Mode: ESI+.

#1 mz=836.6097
184.0372 999 C8H8O5+•
185.0743 162
186.0441 44
478.4490 60
479.4207 51
554.3320 18
579.3142 55
580.2960 77
776.5922 23
798.6500 20
Annotation: Ion formula probably C44H86NO13+. This scan alone may not settle the call. Estimated probability 0.71. Retention time: 1209 s.

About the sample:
Acquired on: LTQ Velos ETD
Preparation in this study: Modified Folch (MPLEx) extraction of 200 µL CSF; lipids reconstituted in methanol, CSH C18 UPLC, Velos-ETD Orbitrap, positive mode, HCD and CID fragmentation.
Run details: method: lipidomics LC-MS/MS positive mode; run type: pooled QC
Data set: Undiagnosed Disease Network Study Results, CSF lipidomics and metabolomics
